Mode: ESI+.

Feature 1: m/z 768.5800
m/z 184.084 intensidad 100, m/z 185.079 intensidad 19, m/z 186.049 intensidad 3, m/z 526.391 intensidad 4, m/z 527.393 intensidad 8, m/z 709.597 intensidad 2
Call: Best ion formula, uncertain: C44H81NO7P+. The selected precursor is its M+2 isotope peak. RT 1182 s.

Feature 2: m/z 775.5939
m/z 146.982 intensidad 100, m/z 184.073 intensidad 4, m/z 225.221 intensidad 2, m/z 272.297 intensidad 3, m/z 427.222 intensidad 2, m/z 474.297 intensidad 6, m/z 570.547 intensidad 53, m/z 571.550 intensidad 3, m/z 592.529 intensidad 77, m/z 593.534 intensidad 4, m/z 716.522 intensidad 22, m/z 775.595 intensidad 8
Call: Best ion formula, uncertain: C42H84N2O8P+. This scan alone may not settle the call. RT 1165 s.

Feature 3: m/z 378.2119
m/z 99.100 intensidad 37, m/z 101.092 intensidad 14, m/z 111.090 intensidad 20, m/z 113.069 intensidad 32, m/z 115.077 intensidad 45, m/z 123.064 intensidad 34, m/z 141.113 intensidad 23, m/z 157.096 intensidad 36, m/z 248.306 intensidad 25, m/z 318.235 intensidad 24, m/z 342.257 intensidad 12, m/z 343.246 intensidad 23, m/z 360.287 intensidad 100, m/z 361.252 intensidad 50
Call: Low-mass fragments fit 141.113 C6H13N4+. RT 1091 s.

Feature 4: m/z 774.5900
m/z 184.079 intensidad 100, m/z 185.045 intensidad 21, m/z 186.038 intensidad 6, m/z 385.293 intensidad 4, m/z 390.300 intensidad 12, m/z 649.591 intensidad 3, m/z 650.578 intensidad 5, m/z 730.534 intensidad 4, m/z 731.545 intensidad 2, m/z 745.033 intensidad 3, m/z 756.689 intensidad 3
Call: Best ion formula, uncertain: C46H80NO8+. This scan alone may not settle the call. Some main peaks are unassigned, so the spectrum may be mixed. RT 1204 s.

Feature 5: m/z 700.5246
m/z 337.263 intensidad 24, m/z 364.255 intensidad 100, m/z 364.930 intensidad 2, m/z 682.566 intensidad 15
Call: Best ion formula, uncertain: C39H75NO7P+. This scan alone may not settle the call. RT 1237 s.

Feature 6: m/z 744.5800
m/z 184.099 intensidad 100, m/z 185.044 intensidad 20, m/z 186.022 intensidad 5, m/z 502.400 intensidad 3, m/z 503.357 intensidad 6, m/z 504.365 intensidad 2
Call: Best ion formula, uncertain: C42H81NO7P+. The selected precursor is its M+2 isotope peak. RT 1200 s.

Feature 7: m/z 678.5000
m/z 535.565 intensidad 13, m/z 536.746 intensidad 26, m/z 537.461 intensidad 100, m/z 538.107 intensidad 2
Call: Best ion formula, uncertain: C44H69ClNO2+. This scan alone may not settle the call. Some main peaks are unassigned, so the spectrum may be mixed. RT 1087 s.

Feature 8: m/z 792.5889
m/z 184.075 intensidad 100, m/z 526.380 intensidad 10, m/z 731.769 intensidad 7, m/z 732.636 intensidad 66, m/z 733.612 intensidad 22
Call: C46H83NO7P+; most likely C46H82NO7P as [M+H]+. No structure assigned. RT 1197 s.

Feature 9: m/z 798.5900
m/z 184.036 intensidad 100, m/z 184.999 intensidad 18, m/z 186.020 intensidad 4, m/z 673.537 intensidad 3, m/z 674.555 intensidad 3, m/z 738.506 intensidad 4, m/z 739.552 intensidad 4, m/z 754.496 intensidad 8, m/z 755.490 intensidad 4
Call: Best ion formula, uncertain: C45H83NO8P+. The selected precursor is its M+2 isotope peak. RT 1191 s.

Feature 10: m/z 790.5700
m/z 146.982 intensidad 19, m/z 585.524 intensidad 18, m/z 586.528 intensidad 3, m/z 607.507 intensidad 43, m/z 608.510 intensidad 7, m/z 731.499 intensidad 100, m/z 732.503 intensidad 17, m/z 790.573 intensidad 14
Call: C44H82NNaO7P+; most likely C44H82NO7P as [M+Na]+. No structure assigned. Class: Glycerophospholipids. RT 1200 s.

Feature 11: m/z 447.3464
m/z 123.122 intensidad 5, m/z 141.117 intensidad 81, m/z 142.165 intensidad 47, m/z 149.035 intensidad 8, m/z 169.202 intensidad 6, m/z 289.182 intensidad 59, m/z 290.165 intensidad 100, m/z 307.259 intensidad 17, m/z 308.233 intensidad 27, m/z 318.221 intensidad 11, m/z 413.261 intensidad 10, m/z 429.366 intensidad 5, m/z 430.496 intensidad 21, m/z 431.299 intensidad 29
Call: Best ion formula, uncertain: C28H47O4+. Some main peaks are unassigned, so the spectrum may be mixed. RT 1049 s.

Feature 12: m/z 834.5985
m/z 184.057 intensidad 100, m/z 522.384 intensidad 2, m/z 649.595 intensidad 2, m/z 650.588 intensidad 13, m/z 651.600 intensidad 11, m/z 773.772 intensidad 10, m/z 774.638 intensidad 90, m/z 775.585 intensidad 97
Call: Best ion formula, uncertain: C48H85NO8P+. This scan alone may not settle the call. RT 1187 s.

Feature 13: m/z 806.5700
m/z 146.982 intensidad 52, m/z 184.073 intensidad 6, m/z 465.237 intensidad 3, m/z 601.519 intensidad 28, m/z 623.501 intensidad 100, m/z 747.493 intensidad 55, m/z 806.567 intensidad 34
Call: Likely the lipid PC 36:3 (C44H82NO8P, [M+Na]+). RT 1150 s.

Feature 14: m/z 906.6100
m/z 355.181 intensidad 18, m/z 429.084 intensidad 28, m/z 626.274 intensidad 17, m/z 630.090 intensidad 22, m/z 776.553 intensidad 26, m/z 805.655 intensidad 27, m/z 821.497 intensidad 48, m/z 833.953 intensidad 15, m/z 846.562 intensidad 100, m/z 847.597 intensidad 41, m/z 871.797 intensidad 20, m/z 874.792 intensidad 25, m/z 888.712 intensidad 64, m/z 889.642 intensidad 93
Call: Best ion formula, uncertain: C47H89NO13P+. This ion alone may not settle the call. RT 1071 s.

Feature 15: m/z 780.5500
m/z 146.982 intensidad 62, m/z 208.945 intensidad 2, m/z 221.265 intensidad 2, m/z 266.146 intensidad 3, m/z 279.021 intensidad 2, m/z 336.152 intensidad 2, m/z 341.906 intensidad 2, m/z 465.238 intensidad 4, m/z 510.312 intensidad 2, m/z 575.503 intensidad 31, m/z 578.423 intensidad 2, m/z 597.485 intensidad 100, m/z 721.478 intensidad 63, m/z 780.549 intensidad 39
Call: C42H80NNaO8P+; most likely C42H80NO8P as [M+Na]+. No structure assigned. Class: Glycerophospholipids. RT 1138 s.

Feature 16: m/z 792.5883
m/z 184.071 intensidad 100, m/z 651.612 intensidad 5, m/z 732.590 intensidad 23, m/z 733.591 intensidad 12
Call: Best ion formula, uncertain: C46H83NO7P+. RT 1172 s.

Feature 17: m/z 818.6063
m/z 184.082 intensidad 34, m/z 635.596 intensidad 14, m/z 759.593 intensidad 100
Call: C48H85NO7P+; most likely C48H84NO7P as [M+H]+. No structure assigned. Class: Glycerophospholipids. This scan alone may not settle the call. RT 1186 s.

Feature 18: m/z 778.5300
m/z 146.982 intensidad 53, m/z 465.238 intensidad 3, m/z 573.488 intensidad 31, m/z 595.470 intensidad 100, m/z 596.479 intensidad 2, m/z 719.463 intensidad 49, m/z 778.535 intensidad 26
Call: Best ion formula, uncertain: C42H78NNaO8P+. RT 1049 s.

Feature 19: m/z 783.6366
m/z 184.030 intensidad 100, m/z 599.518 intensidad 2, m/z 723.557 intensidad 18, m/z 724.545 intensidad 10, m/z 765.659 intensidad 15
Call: Composition C45H88N2O6P+; not identified further. This scan alone may not settle the call. RT 1246 s.

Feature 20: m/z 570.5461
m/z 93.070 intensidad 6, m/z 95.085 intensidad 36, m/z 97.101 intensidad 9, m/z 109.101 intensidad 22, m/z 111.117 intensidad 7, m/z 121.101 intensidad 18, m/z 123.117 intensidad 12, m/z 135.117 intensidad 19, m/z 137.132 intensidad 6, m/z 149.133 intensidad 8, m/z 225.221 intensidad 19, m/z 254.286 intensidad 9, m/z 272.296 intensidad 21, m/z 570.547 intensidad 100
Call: Best ion formula, uncertain: C35H72NO4+. This scan alone may not settle the call. RT 1196 s.

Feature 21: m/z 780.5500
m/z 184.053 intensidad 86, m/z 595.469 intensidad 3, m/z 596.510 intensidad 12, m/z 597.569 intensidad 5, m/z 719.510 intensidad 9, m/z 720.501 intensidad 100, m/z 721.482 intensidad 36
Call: Best ion formula, uncertain: C44H79NO8P+. This scan alone may not settle the call. RT 1062 s.

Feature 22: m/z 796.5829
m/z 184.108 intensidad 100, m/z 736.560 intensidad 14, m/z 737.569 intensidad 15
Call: Best ion formula, uncertain: C45H83NO8P+. This scan alone may not settle the call. RT 1183 s.

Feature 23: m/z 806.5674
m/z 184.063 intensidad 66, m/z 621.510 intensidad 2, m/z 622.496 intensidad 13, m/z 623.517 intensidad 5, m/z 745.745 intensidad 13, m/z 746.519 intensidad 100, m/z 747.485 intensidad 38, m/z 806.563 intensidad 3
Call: Best ion formula, uncertain: C46H81NO8P+. This scan alone may not settle the call. RT 1071 s.

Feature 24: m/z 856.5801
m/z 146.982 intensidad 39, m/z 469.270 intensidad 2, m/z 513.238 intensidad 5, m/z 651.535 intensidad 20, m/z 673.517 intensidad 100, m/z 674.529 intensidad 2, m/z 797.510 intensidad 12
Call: A weak lead: PC 40:6, C48H84NO8P, [M+Na]+. RT 1217 s.

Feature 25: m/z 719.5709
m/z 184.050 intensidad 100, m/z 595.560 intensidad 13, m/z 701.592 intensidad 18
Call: A weak lead: SM 34:1;O3, C39H79N2O7P, [M+H]+. This scan alone may not settle the call. RT 1053 s.

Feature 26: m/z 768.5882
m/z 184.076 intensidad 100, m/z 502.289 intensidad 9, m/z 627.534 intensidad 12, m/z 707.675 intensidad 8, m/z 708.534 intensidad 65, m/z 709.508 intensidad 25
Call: Best ion formula, uncertain: C44H83NO7P+. This scan alone may not settle the call. RT 1217 s.

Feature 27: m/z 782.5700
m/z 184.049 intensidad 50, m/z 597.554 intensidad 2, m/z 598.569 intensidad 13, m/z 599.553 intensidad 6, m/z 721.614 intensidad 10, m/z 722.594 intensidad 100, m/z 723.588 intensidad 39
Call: Best ion formula, uncertain: C44H81NO8P+. RT 1153 s.

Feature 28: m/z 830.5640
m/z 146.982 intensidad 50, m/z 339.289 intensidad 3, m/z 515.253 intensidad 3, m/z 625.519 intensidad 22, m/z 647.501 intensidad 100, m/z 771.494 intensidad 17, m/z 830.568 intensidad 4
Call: C46H82NNaO8P+; most likely C46H82NO8P as [M+Na]+. No structure assigned. RT 1134 s.

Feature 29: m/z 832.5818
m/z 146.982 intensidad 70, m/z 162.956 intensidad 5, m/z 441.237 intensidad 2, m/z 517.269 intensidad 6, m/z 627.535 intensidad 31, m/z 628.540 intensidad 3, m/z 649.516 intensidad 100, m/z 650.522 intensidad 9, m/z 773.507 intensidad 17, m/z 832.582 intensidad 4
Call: Composition C46H84NNaO8P+; not identified further. RT 1211 s.

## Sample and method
Organism: Homo sapiens
Mass spectrometer: LTQ Velos ETD
Material: blood plasma
Method: LC-MS/MS lipidomics, positive mode
Dataset: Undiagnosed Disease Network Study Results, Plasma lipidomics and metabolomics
Tags: metabolomics, lipidomics, rare disease, undiagnosed diseases, plasma
